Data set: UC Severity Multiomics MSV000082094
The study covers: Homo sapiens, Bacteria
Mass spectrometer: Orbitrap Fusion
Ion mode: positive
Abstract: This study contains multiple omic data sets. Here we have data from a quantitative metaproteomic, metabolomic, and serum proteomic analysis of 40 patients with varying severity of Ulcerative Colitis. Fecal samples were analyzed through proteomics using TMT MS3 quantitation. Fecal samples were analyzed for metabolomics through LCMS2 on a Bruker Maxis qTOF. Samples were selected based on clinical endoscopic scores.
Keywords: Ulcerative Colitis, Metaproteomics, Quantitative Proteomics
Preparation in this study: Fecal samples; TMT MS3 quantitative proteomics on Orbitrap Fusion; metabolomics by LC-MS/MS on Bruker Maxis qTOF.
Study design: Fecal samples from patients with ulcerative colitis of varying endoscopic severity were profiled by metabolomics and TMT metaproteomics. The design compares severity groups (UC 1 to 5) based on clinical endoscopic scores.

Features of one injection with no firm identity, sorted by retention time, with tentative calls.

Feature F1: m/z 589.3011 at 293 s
m/z 89.0595=24 / 133.0863=68 / 177.1112=33 / 343.1630=17 <C19H23N2O4+> / 348.2054=19 <C22H26N3O+> / 406.2096=21 / 421.2313=20 <C22H33N2O6+> / 464.2129=100 / 465.2234=61 <C26H31N3O5+•> / 466.2254=22.
ID: Ion formula probably C33H41N4O6+. This scan alone may not settle the call. (p = 0.79)

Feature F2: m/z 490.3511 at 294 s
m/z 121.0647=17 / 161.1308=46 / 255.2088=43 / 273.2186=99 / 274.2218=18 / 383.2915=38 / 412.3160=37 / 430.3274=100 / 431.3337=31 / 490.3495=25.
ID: Ion formula probably C29H48NO5+. This scan alone may not settle the call.

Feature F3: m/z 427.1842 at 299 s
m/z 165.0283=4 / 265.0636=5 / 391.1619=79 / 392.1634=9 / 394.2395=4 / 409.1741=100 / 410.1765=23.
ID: C23H27N2O6+; most likely C23H26N2O6 as [M+H]+. No structure assigned.

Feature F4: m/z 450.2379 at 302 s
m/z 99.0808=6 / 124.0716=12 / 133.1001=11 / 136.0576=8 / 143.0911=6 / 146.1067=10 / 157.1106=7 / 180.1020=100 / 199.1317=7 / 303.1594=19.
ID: Low-mass fragments fit 133.1001 C10H13+, 99.0808 C6H11O+.

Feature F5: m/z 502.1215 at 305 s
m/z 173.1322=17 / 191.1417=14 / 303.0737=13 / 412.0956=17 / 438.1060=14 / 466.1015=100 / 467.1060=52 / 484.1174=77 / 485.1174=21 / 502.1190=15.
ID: Losses from the precursor: 2 H2O to 466.1015, CH2O2 + H2O to 438.1060. Low-mass fragments fit 173.1322 C13H17+.

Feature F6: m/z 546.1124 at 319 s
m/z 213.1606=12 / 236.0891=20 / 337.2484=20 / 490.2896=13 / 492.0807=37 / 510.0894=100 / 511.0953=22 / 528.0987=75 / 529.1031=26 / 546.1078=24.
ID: C27H20N3O10+; most likely C27H19N3O10 as [M+H]+. No structure assigned.

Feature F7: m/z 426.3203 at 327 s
m/z 133.1024=10 / 145.1006=13 <C11H13+> / 147.1158=11 <C11H15+> / 159.1163=12 <C12H15+> / 173.1298=10 / 199.1504=17 / 213.1667=29 / 227.1797=12 <C17H23+> / 355.2615=100 <C24H35O2+ (H9NO3 lost)> / 356.2670=29.
ID: Likely cholic acid, CC(CCC(=O)O)C1CCC2C3C(O)CC4CC(O)CCC4(C)C3CC(O)C12C or a close isomer (C24H40O5, [M+NH4]+). This scan alone may not settle the call. (p = 0.82).
Structure candidates for C24H40O5 [M+NH4]+, most likely first: cholic acid, CC(CCC(=O)O)C1CCC2C3C(O)CC4CC(O)CCC4(C)C3CC(O)C12C (17%); avicholic acid, CC(CCC(=O)O)C1C(O)CC2C3C(O)CC4CC(O)CCC4(C)C3CCC21C (9%); CC(C(=O)O)C(C)C1CCC2C3C(O)CC4CC(O)CCC4(C)C3CC(O)C12C (8%); 3a,7a,14a-(OH)3-5b-cholanic acid, CC(CCC(=O)O)C1CCC2(O)C3C(O)CC4CC(O)CCC4(C)C3CCC12C (6%); CC(CCC(=O)O)C1CC(O)C2C3CCC4CC(O)CCC4(C)C3C(O)CC12C (5%); something else (55%)

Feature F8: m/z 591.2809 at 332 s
m/z 120.0804=22 <C8H10N+> / 146.0596=100 <C9H8NO+> / 147.0637=21 / 180.1357=48 <C9H16N4+•> / 203.0798=54 / 208.1329=37 <C12H18NO2+> / 236.1088=36 / 265.0806=25 <C12H13N2O5+> / 282.1086=44 <C12H16N3O5+> / 339.1310=19.
ID: Ion formula probably C32H39N4O7+. (p = 0.54)

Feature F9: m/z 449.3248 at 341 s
m/z 109.0647=6 <C7H9O+> / 145.0986=9 / 147.1177=12 / 173.1347=8 / 251.1746=8 / 269.1876=31 / 270.1967=9 / 287.1993=100 <C19H27O2+> / 288.2074=11 <C19H28O2+•> / 305.2126=10 <C19H29O3+>.
ID: Ion formula probably C27H45O5+. (p = 0.53).
Structure candidates for C27H44O5 [M+H]+, most likely first: Agigenin, CC1CCC2(OC1)OC1CC3C4CC(O)C5CC(O)C(O)CC5(C)C4CCC3(C)C1C2C (21%); Digitogenin, CC1CCC2(OC1)OC1C(O)C3C4CCC5CC(O)C(O)CC5(C)C4CCC3(C)C1C2C (6%); CC1CCC2(OC1)OC1CC3C4CCC5CC(O)CCC5(C)C4C(O)C(O)C3(C)C1C2C (6%); Tokorogenin, CC1CCC2(OC1)OC1CC3C4CCC5CC(O)C(O)C(O)C5(C)C4CCC3(C)C1C2C (5%); CC1CCC2(OC1)OC1CC3C4CCC5C(O)C(O)C(O)CC5(C)C4CCC3(C)C1C2C (4%); something else (58%)

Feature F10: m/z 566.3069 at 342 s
m/z 191.1018=7 / 194.0549=6 / 301.1609=6 <C13H26NaO6+> / 319.2449=5 / 404.2782=8 / 405.2347=6 / 548.2964=25 <C31H43NNaO6+ (H2O lost)> / 549.3054=8 <C31H44NNaO6+•> / 564.2928=8 / 566.3066=100 <C31H45NNaO7+ (precursor)>.
ID: C31H45NNaO7+; most likely C31H45NO7 as [M+Na]+. No structure assigned. This scan alone may not settle the call. (p = 0.83).
Structure candidates for C31H45NO7 [M+Na]+, most likely first: CC(CCC(=O)Nc1ccc(O)c(C(=O)O)c1)C1CCC2C3C(O)CC4CC(O)CCC4(C)C3CC(O)C12C (in silico) (14%); something else (86%)

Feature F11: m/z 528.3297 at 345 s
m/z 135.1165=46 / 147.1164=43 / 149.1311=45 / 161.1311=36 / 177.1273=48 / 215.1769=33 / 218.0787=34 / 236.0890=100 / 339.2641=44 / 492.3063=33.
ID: Low-mass fragments fit 147.1164 C11H15+, 135.1165 C10H15+.

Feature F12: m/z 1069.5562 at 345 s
m/z 127.0386=15 <C6H7O3+> / 145.0491=47 <C6H9O4+> / 217.1925=18 / 405.3463=20 / 423.3599=100 <C30H47O+> / 424.3623=27 / 441.3642=11 / 508.3091=9 / 567.4034=28 / 568.4099=12.
ID: Likely Soyasaponin bg, CC1=C(O)C(=O)CC(OC2CC(C)(C)CC3C4=CCC5C6(C)CCC(OC7OC(C(=O)O)C(O)C(O)C7OC7OC(CO)C(O)C(O)C7OC7OC(C)C(O)C(O)C7O)C(C)(CO)C6CCC5(C)C4(C)CCC23C)O1 or a close isomer (C54H84O21, [M+H]+). This scan alone may not settle the call. (p = 0.74).
Structure candidates for C54H84O21 [M+H]+, most likely first: Soyasaponin bg, CC1=C(O)C(=O)CC(OC2CC(C)(C)CC3C4=CCC5C6(C)CCC(OC7OC(C(=O)O)C(O)C(O)C7OC7OC(CO)C(O)C(O)C7OC7OC(C)C(O)C(O)C7O)C(C)(CO)C6CCC5(C)C4(C)CCC23C)O1 (74%); something else (26%)

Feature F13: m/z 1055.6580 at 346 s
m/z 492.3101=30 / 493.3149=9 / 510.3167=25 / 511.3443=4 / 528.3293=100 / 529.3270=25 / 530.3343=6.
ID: Ion formula probably C62H91N2O12+. Some main peaks are unassigned, so the spectrum may be mixed.

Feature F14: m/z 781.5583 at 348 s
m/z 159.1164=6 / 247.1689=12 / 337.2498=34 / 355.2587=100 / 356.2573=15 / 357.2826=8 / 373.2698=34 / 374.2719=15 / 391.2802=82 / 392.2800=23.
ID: The ion is C48H77O8+. Some main peaks are unassigned, so the spectrum may be mixed.

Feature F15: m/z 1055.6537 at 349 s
m/z 492.3051=63 / 493.3082=27 / 494.3137=4 / 510.3155=55 <C38H40N+> / 511.3210=17 / 528.3275=100 / 529.3301=23 / 1055.6552=5 <C62H91N2O12+ (precursor)>.
ID: The ion is C62H91N2O12+. (p = 0.92)

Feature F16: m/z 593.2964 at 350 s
m/z 118.0633=25 / 146.0593=100 <C9H8NO+> / 175.0905=25 / 182.1518=62 / 203.0820=94 <C11H11N2O2+> / 265.0802=21 <C12H13N2O5+> / 282.1128=52 <C17H16NO3+> / 327.1302=21 <C13H19N4O6+> / 355.2066=19 <C26H27O+> / 550.3057=25.
ID: Ion formula probably C32H41N4O7+. (p = 0.87)

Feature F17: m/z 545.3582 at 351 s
m/z 135.1149=22 / 162.1126=53 <C7H16NO3+> / 175.1467=25 / 177.1263=21 <C12H17O+> / 201.1631=32 <C15H21+> / 215.1782=22 <C16H23+> / 236.0896=45 / 339.2713=38 / 492.3082=100 <C31H42NO4+ (2 H2O + NH3 lost)> / 493.3166=37 <C31H43NO4+•>.
ID: C31H49N2O6+; most likely C31H45NO6 as [M+NH4]+. No structure assigned. (p = 0.76).
Structure candidates for C31H45NO6 [M+NH4]+, most likely first: CC(CCC(=O)Nc1ccc(O)c(C(=O)O)c1)C1CCC2C3C(O)CC4CC(O)CCC4(C)C3CCC12C (21%); something else (79%)

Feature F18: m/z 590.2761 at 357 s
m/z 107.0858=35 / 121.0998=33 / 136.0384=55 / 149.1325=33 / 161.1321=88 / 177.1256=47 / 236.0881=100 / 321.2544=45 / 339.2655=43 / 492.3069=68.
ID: Low-mass fragments fit 161.1321 C12H17+, 149.1325 C11H17+, 107.0858 C8H11+. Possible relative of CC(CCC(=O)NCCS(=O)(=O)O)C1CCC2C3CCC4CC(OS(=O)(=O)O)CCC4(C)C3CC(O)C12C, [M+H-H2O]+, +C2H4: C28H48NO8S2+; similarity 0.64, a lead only.

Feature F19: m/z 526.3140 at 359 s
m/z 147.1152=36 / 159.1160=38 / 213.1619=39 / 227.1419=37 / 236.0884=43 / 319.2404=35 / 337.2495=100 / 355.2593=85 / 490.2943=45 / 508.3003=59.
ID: Losses from the precursor: 2 H2O to 490.2943. Low-mass fragments fit 159.1160 C12H15+.

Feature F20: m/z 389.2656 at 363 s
m/z 133.1006=22 <C10H13+> / 145.1015=44 <C11H13+> / 147.1170=100 <C11H15+> / 157.1004=22 <C12H13+> / 197.1318=25 <C15H17+> / 199.1483=33 <C15H19+> / 211.1471=21 <C16H19+> / 213.1627=45 <C16H21+> / 307.2406=24 <C23H31+ (CH6O4 lost)> / 325.2502=48 <C23H33O+ (CH2O2 + H2O lost)>.
ID: Tentatively 3,12-Diketocholanic acid, CC(CCC(=O)O)C1CCC2C3CCC4CC(=O)CCC4(C)C3CC(=O)C12C (C24H36O4, [M+H]+). (p = 0.68).
Structure candidates for C24H36O4 [M+H]+, most likely first: 3,12-Diketocholanic acid, CC(CCC(=O)O)C1CCC2C3CCC4CC(=O)CCC4(C)C3CC(=O)C12C (68%); 7,12-Dioxo-5beta-cholan-24-oic acid, CC(CCC(=O)O)C1CCC2C3C(=O)CC4CCCCC4(C)C3CC(=O)C12C (3%); something else (29%)

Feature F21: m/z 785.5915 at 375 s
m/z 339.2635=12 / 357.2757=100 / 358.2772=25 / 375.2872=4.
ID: Ion formula probably C48H81O8+. This scan alone may not settle the call.

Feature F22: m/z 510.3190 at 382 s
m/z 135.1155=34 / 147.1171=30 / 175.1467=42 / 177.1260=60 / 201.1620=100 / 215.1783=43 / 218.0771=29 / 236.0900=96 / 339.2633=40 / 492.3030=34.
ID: The ion is C31H44NO5+. Another ion of the same compound would help confirm this.

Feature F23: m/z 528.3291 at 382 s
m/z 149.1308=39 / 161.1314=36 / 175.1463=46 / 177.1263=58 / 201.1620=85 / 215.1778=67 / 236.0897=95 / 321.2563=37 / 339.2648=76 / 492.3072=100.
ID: Tentatively CC(CCC(=O)Nc1ccc(O)c(C(=O)O)c1)C1CCC2C3C(O)CC4CC(O)CCC4(C)C3CCC12C or a related isomer (C31H45NO6, [M+H]+).

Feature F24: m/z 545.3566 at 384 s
m/z 149.1315=19 <C11H17+> / 161.1326=23 <C12H17+> / 175.1474=33 <C13H19+> / 177.1253=34 / 201.1629=37 <C15H21+> / 215.1804=26 <C16H23+> / 236.0904=46 <C12H14NO4+> / 339.2698=56 <C24H35O+> / 492.3107=100 <C31H42NO4+ (2 H2O + NH3 lost)> / 493.3196=29 <C31H43NO4+•>.
ID: Tentatively CC(CCC(=O)Nc1ccc(O)c(C(=O)O)c1)C1CCC2C3C(O)CC4CC(O)CCC4(C)C3CCC12C or a related isomer (C31H45NO6, [M+NH4]+). Class: Steroids and steroid derivatives. (p = 0.50).
Structure candidates for C31H45NO6 [M+NH4]+, most likely first: CC(CCC(=O)Nc1ccc(O)c(C(=O)O)c1)C1CCC2C3C(O)CC4CC(O)CCC4(C)C3CCC12C (36%); something else (64%)

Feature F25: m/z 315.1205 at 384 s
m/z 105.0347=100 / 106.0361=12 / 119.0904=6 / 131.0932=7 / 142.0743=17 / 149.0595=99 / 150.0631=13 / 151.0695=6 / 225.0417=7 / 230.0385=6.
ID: The ion is C18H19O5+. This scan alone may not settle the call.

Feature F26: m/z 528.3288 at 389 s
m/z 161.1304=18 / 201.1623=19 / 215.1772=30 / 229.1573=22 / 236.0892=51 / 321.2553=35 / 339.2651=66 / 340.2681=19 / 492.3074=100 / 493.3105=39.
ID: The ion is C31H46NO6+. This scan alone may not settle the call.

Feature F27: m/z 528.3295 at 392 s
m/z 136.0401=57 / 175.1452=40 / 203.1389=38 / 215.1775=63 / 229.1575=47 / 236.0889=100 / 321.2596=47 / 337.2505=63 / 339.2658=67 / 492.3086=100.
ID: C31H46NO6+; most likely C31H45NO6 as [M+H]+. No structure assigned.

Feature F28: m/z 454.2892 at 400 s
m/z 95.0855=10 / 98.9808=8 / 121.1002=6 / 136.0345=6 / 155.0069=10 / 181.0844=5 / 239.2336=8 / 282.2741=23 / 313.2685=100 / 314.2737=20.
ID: The ion is C21H45NO7P+. This scan alone may not settle the call.

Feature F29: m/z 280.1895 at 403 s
m/z 110.1000=10 / 136.1183=8 / 150.0901=35 <C9H12NO+> / 151.0900=8 / 182.1167=6 <C10H16NO2+ (C6H10O lost)> / 194.0829=22 / 195.0886=39 <C10H13NO3+•> / 224.1268=100 <C12H18NO3+ (C4H8 lost)> / 225.1293=10 / 280.1879=18 <C16H26NO3+ (precursor)>.
ID: C16H26NO3+; most likely C16H25NO3 as [M+H]+. No structure assigned. This scan alone may not settle the call. (p = 0.76)

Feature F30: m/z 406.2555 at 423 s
m/z 101.0552=6 / 108.0437=11 <C6H6NO+> / 110.0547=7 / 113.0962=11 <C7H13O+> / 123.1170=9 <C9H15+> / 136.0387=100 <C7H6NO2+> / 137.0999=6 / 154.0489=21 <C7H8NO3+> / 174.1300=6 / 179.1093=6.
ID: Ion formula probably C23H36NO5+. (p = 0.83)

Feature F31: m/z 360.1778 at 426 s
m/z 105.0333=100 <C7H5O+> / 106.0349=12 / 135.1150=5 / 137.0641=8 / 154.1326=6 / 163.0736=39 / 164.0794=5 / 193.0394=6 / 288.2080=6 / 311.2771=5.
ID: Ion formula probably C20H26NO5+. Another ion of the same compound would help confirm this. (p = 0.87)

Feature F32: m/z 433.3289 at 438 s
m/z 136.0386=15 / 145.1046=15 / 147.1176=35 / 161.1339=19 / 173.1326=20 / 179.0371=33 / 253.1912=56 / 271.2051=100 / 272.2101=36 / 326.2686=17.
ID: The ion is C27H45O4+.

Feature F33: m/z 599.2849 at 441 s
m/z 137.0565=9 <C3H9N2O4+> / 251.1258=8 / 285.1526=6 / 301.1347=12 <C20H17N2O+> / 313.1540=100 <C18H21N2O3+> / 314.1586=25 / 319.2254=7 <C20H31O3+> / 320.2221=7 <C19H30NO3+> / 321.2011=14 <C14H29N2O6+> / 344.2643=7.
ID: C34H39N4O6+; most likely C34H38N4O6 as [M+H]+. No structure assigned. Class: Tetrapyrroles and derivatives. This scan alone may not settle the call. (p = 0.91).
Structure candidates for C34H38N4O6 [M+H]+, most likely first: C=CC1=C(C)C(=Cc2[nH]c(Cc3[nH]c(C=C4NC(=O)C(C)=C4C=C)c(C)c3CCC(=O)O)c(CCC(=O)OC)c2C)NC1=O (7%); C=CC1=C(C)C(=O)NC1=Cc1[nH]c(C(C)c2[nH]c(C=C3NC(=O)C(C)=C3C=C)c(C)c2CCC(=O)O)c(CCC(=O)O)c1C (6%); C=CC1=C(C)C(=O)NC1=Cc1[nH]c(Cc2[nH]c(C=C3NC(=O)C(C)=C3C=C)c(C)c2CCC(=O)OC)c(CCC(=O)O)c1C (4%); C=CC1=C(C)C(=Cc2[nH]c(Cc3[nH]c(C=C4NC(=O)C(C)=C4C=C)c(C)c3CCC(=O)OC)c(CCC(=O)O)c2C)NC1=O (4%); C=CC1=C(C)C(=Cc2[nH]c(C(C)c3[nH]c(C=C4NC(=O)C(C)=C4C=C)c(C)c3CCC(=O)O)c(CCC(=O)O)c2C)NC1=O (in silico) (3%); something else (76%)

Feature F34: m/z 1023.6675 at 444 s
m/z 341.2841=11 <C24H37O+> / 494.3249=77 <C31H44NO4+> / 495.3282=28 / 496.3244=4 <C27H46NO7+> / 512.3366=100 <C31H46NO5+> / 513.3384=27 / 514.3453=5 <C38H44N+>.
ID: Ion formula probably C62H91N2O10+. (p = 0.90)
